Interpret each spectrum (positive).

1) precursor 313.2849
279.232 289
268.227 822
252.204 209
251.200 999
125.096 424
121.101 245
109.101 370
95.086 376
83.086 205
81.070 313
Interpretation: Tentative composition C18H37N2O2+. Another ion of the same compound would help confirm this. Estimated probability 0.69. Observed at 4.8 min.
Assigned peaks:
  81.070 = C6H9+
  83.086 = C6H11+
  95.086 = C7H11+
  109.101 = C8H13+
  121.101 = C9H13+
  125.096 = C8H13O+
  268.227 = C16H30NO2+ (C2H7N lost)

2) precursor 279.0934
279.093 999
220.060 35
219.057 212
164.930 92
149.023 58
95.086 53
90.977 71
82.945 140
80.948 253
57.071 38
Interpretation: Tentative composition C18H16OP+. Observed at 4.8 min.

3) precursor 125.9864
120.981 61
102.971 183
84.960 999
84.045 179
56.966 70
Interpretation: Probably not a sample metabolite as such: calcium adduct ion, CaC3H4NO2+. Estimated probability 0.65. Observed at 4.8 min.

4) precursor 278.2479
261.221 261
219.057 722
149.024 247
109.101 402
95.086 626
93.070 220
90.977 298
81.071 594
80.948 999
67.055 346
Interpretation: Tentative composition C18H32NO+. Estimated probability 0.64. Observed at 4.9 min.
Assigned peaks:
  67.055 = C5H7+
  81.071 = C6H9+
  93.070 = C7H9+
  95.086 = C7H11+
  109.101 = C8H13+
  261.221 = C18H29O+ (NH3 lost)

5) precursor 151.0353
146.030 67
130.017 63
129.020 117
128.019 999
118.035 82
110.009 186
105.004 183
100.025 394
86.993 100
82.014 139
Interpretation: Probably not a sample metabolite as such: magnesium adduct ion, MgC5H7N2O2+. Estimated probability 0.79. Observed at 4.9 min.

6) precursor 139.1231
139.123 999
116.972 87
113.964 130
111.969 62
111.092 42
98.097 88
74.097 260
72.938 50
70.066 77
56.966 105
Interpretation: Tentative composition C8H15N2+. This spectrum alone may not be enough to confirm it. Estimated probability 0.73. Observed at 4.8 min.
Assigned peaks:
  70.066 = C4H8N+ (C4H7N lost)
  74.097 = C4H12N+ (C4H3N lost)
  98.097 = C6H12N+ (C2H3N lost)
  111.092 = C6H11N2+ (C2H4 lost)
  139.123 = C8H15N2+ (precursor)

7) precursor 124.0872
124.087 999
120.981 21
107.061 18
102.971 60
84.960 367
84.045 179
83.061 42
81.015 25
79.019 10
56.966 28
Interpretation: Tentative composition C6H10N3+. A better scan would help confirm this. Observed at 4.9 min.

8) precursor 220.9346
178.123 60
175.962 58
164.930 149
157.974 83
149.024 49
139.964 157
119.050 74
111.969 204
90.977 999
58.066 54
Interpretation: Likely inorganic or metal-containing ion. Estimated probability 0.80. Observed at 4.7 min.

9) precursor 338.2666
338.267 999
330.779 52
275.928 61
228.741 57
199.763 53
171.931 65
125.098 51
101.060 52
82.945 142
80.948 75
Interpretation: Composition C18H37NNaO3+; not identified further. Another ion of the same compound would help confirm this. Observed at 4.9 min.

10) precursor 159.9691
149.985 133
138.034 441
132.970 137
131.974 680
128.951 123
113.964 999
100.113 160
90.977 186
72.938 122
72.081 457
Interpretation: Likely inorganic or metal-containing ion. Estimated probability 0.80. Observed at 4.9 min.

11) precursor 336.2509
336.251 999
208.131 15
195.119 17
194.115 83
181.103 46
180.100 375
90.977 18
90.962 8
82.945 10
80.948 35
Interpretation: Tentative composition C18H35NNaO3+. A better scan would help confirm this. Estimated probability 0.69. Observed at 4.7 min.
Assigned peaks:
  180.100 = C8H15NNaO2+
  194.115 = C9H17NNaO2+
  336.251 = C18H35NNaO3+ (precursor)

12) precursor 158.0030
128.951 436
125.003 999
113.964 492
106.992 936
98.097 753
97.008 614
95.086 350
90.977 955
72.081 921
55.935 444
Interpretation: Formula: undetermined. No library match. Observed at 4.9 min.

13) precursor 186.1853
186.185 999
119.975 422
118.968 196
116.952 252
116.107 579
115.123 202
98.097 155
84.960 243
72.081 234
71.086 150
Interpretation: C11H24NO+; most likely C11H23NO as [M+H]+. No structure assigned. Observed at 4.9 min.

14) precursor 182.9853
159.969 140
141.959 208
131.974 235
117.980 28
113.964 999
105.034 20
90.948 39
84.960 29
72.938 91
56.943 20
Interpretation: Likely inorganic or metal-containing ion. Estimated probability 0.80. Observed at 4.8 min.

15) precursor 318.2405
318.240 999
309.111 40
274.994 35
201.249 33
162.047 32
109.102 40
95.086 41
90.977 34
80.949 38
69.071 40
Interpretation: Composition C18H33NNaO2+; not identified further. Another ion of the same compound would help confirm this. Observed at 4.9 min.

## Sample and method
Acquired on: Q Exactive
Study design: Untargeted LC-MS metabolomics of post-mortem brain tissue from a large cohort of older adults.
Run type: blank
Data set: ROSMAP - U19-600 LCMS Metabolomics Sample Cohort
